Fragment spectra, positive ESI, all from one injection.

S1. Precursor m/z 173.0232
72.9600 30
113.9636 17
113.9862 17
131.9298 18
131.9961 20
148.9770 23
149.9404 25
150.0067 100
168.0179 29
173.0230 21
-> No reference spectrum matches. No formula scored well. Eluted at 89 s.

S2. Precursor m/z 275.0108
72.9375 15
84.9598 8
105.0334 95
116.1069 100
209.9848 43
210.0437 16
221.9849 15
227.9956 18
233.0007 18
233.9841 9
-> Likely iron adduct ion: FeC11H11N2O3+. (p = 0.72). Eluted at 90 s.

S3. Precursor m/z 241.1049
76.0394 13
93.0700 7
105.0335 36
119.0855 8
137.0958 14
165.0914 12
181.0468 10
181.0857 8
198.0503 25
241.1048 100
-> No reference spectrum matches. No formula scored well. Fragments with one fitting formula: 137.0958 C9H13O+, 76.0394 C2H6NO2+. Eluted at 91 s.

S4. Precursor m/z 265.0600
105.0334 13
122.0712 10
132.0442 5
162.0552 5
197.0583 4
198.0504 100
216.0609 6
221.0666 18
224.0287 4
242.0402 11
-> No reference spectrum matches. Tentative formulas, best first: C7H13N4O5S+ (52% of fragment height). Fragments with one fitting formula: 122.0712 C6H8N3+. Eluted at 92 s.

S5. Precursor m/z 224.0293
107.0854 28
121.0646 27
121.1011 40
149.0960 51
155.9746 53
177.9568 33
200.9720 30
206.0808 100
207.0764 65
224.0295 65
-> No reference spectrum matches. No formula scored well. Eluted at 92 s.

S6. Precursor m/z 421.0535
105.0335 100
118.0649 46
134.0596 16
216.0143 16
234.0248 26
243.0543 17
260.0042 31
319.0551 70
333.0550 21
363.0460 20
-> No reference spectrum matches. No formula scored well. Fragments with one fitting formula: 118.0649 C8H8N+. Eluted at 95 s.

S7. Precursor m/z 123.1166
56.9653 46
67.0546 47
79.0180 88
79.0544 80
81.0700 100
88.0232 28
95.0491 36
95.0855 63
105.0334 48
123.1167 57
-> Best ion formula, uncertain: C9H15+. The call may need more than this one scan. Eluted at 96 s.

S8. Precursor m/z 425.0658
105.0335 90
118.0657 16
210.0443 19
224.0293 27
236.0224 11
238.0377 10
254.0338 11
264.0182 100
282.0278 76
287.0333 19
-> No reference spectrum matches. No formula scored well. Fragments with one fitting formula: 118.0657 C8H8N+. Eluted at 97 s.

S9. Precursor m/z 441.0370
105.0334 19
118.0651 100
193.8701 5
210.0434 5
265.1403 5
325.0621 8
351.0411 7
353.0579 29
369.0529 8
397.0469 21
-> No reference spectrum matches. No formula scored well. Precursor loses CO2 to 397.0469. Fragments with one fitting formula: 118.0651 C8H8N+. Eluted at 98 s.

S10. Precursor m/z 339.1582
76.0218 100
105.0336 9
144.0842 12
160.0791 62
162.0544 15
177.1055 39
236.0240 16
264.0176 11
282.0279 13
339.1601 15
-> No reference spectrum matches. Tentative formulas, best first: C13H27N2O6S+ (70% of fragment height). Precursor loses C6H10O5 to 177.1055. Eluted at 100 s.

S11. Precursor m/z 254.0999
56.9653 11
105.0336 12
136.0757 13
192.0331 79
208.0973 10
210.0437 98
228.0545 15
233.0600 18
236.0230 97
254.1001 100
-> Best ion formula, uncertain: C10H17NNaO5+. This ion alone may not settle the call. Much of the strong signal is not assigned to this ion. Eluted at 101 s.

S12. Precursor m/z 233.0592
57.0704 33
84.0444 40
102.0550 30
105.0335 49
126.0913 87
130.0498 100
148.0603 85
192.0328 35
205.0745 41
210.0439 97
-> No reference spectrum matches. No formula scored well. Fragments with one fitting formula: 148.0603 C5H10NO4+, 130.0498 C5H8NO3+, 126.0913 C7H12NO+, 102.0550 C4H8NO2+, 84.0444 C4H6NO+, 57.0704 C4H9+. Often a marker: 84.0444 (glutamate or glutamine fragment); isomers are possible. Eluted at 101 s.

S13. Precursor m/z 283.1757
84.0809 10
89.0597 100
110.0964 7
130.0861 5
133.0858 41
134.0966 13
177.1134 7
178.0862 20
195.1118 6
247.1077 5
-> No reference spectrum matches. Tentative formulas, best first: C13H23N4O3+ (85% of fragment height). Fragments with one fitting formula: 134.0966 C9H12N+, 133.0858 C6H13O3+, 130.0861 C6H12NO2+, 110.0964 C7H12N+, 89.0597 C4H9O2+, 84.0809 C5H10N+. Often a marker: 133.0858 (polyethylene glycol unit), 89.0597 (polyethylene glycol unit); isomers are possible. Eluted at 104 s.

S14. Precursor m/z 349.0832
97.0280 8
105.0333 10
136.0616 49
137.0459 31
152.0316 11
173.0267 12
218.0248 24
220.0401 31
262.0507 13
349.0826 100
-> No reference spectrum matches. No formula scored well. Precursor loses C5H7NO3 to 220.0401. Fragments with one fitting formula: 137.0459 C5H5N4O+, 136.0616 C5H6N5+, 97.0280 C5H5O2+. Often a marker: 136.0616 (protonated adenine); isomers are possible. Eluted at 104 s.

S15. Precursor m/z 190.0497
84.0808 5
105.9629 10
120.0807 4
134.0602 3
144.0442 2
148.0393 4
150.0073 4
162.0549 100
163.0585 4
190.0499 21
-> [M+H]+ of C10H7NO3; best candidate, uncertain: Kynurenic acid, O=C(O)c1cc(=O)c2ccccc2[nH]1. Class: Quinolines and derivatives. (p = 0.53). Eluted at 105 s.
Possible structures for C10H7NO3 [M+H]+ (probability): Kynurenic acid, O=C(O)c1cc(=O)c2ccccc2[nH]1, p=0.53; 8-hydroxy-2-quinolinecarboxylic acid, O=C(O)c1ccc2cccc(O)c2n1, p=0.05; not listed, p=0.42
Peak assignments: m/z 190.0499 precursor; m/z 162.0549 C9H8NO2+

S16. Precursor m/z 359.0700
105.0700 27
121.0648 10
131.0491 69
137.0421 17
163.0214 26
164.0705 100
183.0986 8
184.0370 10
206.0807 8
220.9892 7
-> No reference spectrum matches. Tentative formulas, best first: C17H15N2O5S+ (79% of fragment height). Fragments with one fitting formula: 121.0648 C8H9O+, 105.0700 C8H9+. Eluted at 106 s.

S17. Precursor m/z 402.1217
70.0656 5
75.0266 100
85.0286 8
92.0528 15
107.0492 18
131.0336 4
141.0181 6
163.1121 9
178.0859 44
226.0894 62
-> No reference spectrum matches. Tentative formulas, best first: C17H24NO8S+ (82% of fragment height). If C17H24NO8S+: main product ions: 226.0894 C11H16NO2S+, 178.0859 C10H12NO2+, 163.1121 C11H15O+, 141.0181 C6H5O4+, 131.0336 C5H7O4+, 107.0492 C7H7O+, 92.0528 C3H10NS+, 85.0286 C4H5O2+, 75.0266 C3H7S+, 70.0656 C4H8N+. Precursor loses C6H8O6 to 226.0894. Eluted at 108 s.

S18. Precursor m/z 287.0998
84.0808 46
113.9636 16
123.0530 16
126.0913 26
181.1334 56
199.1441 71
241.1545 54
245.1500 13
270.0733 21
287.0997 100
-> Ion formula C13H16N2NaO4+; adduct and structure open. This ion alone may not settle the call. Much of the strong signal is not assigned to this ion. Eluted at 109 s.

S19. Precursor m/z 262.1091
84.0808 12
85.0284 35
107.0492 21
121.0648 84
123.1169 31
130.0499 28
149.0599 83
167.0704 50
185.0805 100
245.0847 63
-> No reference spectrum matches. No formula scored well. Fragments with one fitting formula: 167.0704 C9H11O3+, 130.0499 C5H8NO3+, 123.1169 C9H15+, 121.0648 C8H9O+, 107.0492 C7H7O+, 85.0284 C4H5O2+, 84.0808 C5H10N+. Eluted at 109 s.

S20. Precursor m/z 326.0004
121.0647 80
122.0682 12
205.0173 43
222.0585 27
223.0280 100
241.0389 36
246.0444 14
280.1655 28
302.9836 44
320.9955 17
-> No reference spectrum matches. No formula scored well. Precursor loses SO3 to 246.0444. Fragments with one fitting formula: 121.0647 C8H9O+. Eluted at 110 s.

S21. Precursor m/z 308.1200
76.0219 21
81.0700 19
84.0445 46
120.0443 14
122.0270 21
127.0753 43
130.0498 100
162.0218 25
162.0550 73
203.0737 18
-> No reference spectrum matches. No formula scored well. Fragments with one fitting formula: 130.0498 C5H8NO3+, 127.0753 C7H11O2+, 84.0445 C4H6NO+, 81.0700 C6H9+. Often a marker: 84.0445 (glutamate or glutamine fragment); isomers are possible. Eluted at 110 s.

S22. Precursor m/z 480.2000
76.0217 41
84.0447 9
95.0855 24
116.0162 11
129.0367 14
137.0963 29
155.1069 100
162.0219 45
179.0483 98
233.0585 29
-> Best ion formula, uncertain: C19H34N3O9S+. Class: Carboxylic acids and derivatives. (p = 0.86). Eluted at 110 s.
Peak assignments: m/z 233.0585 C8H13N2O4S+; m/z 162.0219 C5H8NO3S+; m/z 155.1069 C9H15O2+; m/z 137.0963 C9H13O+; m/z 129.0367 C6H9OS+; m/z 116.0162 C4H6NOS+; m/z 95.0855 C7H11+; m/z 84.0447 C4H6NO+; m/z 76.0217 C2H6NS+

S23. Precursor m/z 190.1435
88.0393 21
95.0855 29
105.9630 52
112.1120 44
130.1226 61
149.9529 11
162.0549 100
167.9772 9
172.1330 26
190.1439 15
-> Likely formula C9H19NO3 ([M+H]+, ion C9H20NO3+). Class: Carboxylic acids and derivatives. (p = 0.95). Eluted at 111 s.
Possible structures for C9H19NO3 [M+H]+ (probability): CCCCCC(O)C(N)CC(=O)O (in silico), p=0.12; CCCCC(O)CC(N)CC(=O)O (in silico), p=0.05; not listed, p=0.83
Peak assignments: m/z 190.1439 precursor; m/z 172.1330 C9H18NO2+; m/z 130.1226 C7H16NO+; m/z 112.1120 C7H14N+; m/z 95.0855 C7H11+; m/z 88.0393 C3H6NO2+

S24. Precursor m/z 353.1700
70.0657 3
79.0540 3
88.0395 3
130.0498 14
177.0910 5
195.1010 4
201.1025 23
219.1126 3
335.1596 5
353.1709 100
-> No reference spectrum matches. Tentative formulas, best first: C17H25N2O6+ (95% of fragment height). The first would be C17H24N2O6 as [M+H]+. If C17H25N2O6+: fragment formulas: 335.1596 C17H23N2O5+, 219.1126 C12H15N2O2+, 201.1025 C12H13N2O+, 195.1010 C11H15O3+, 177.0910 C11H13O2+, 130.0498 C5H8NO3+, 88.0395 C3H6NO2+, 79.0540 C6H7+, 70.0657 C4H8N+. Precursor loses H2O to 335.1596. Eluted at 111 s.

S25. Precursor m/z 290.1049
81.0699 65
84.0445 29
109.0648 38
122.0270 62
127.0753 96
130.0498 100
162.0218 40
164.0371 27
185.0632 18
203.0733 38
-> Likely formula C12H19NO5S ([M+H]+, ion C12H20NO5S+). Class: Carboxylic acids and derivatives. (p = 0.78). Eluted at 112 s.
Peak assignments: m/z 203.0733 C9H15O3S+; m/z 185.0632 C9H13O2S+; m/z 164.0371 C5H10NO3S+; m/z 162.0218 C5H8NO3S+; m/z 130.0498 C5H8NO3+; m/z 127.0753 C7H11O2+; m/z 122.0270 C3H8NO2S+; m/z 109.0648 C7H9O+; m/z 84.0445 C4H6NO+; m/z 81.0699 C6H9+

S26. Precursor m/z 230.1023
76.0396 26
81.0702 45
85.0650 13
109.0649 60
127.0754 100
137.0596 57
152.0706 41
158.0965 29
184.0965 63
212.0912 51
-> Tentatively the lipid FA 8:2;O2 amide of glycine (C10H15NO5, [M+H]+). (p = 0.62). Eluted at 113 s.
Peak assignments: m/z 212.0912 C10H14NO4+; m/z 184.0965 C9H14NO3+; m/z 152.0706 C8H10NO2+; m/z 137.0596 C8H9O2+; m/z 127.0754 C7H11O2+; m/z 109.0649 C7H9O+; m/z 85.0650 C5H9O+; m/z 81.0702 C6H9+; m/z 76.0396 C2H6NO2+

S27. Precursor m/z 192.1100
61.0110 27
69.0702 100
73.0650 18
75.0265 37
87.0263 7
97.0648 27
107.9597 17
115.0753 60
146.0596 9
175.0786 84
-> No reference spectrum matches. No formula scored well. Fragments with one fitting formula: 115.0753 C6H11O2+, 97.0648 C6H9O+, 73.0650 C4H9O+, 69.0702 C5H9+. Eluted at 114 s.

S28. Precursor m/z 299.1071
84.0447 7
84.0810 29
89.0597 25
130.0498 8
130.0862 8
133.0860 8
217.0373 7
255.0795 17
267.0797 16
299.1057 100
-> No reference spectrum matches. No formula scored well. Fragments with one fitting formula: 133.0860 C6H13O3+, 130.0862 C6H12NO2+, 130.0498 C5H8NO3+, 89.0597 C4H9O2+, 84.0810 C5H10N+, 84.0447 C4H6NO+. Often a marker: 133.0860 (polyethylene glycol unit), 89.0597 (polyethylene glycol unit), 84.0810 (lysine or pipecolate immonium); isomers are possible. Eluted at 114 s.

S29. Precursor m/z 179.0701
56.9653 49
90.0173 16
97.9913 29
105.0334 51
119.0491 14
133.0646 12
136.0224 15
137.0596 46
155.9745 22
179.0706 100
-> Likely formula C10H10O3 ([M+H]+, ion C10H11O3+). Eluted at 116 s.

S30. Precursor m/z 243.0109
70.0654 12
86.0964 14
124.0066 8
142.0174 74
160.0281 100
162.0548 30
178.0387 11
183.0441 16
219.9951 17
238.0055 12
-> Likely calcium adduct ion: CaC7H11N2O3S+. (p = 0.64). Eluted at 117 s.

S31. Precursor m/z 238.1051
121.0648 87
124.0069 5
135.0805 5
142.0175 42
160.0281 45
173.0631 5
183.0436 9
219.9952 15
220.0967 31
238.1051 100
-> Ion formula C10H17NNaO4+; adduct and structure open. This ion alone may not settle the call. Eluted at 118 s.

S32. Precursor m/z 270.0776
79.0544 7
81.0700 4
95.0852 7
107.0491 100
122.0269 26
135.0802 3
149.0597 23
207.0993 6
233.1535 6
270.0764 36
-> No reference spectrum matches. No formula scored well. Fragments with one fitting formula: 107.0491 C7H7O+, 95.0852 C7H11+, 79.0544 C6H7+. Eluted at 119 s.

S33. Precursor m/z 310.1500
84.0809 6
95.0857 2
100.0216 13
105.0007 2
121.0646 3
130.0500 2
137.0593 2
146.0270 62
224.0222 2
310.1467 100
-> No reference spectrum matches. Tentative formulas, best first: C13H28NO3S2+ (88% of fragment height). Fragments with one fitting formula: 84.0809 C5H10N+. Eluted at 119 s.

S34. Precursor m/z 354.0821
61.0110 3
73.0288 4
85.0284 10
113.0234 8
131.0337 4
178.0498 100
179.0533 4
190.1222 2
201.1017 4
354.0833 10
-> Likely formula C15H15NO9 ([M+H]+, ion C15H16NO9+). Class: Organooxygen compounds. (p = 0.86). Eluted at 119 s.
Peak assignments: m/z 354.0833 precursor; m/z 178.0498 C9H8NO3+; m/z 113.0234 C5H5O3+; m/z 85.0284 C4H5O2+; m/z 73.0288 C3H5O2+

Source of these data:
Species: Mus musculus
Instrument: Q Exactive
Extract: methanol-water (4:1)
Treatment: control (no sleep deprivation)
Strain: C57BL/6N
Health: healthy
Material: serum
Method: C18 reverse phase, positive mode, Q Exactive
Title: ONR Primary - plasma
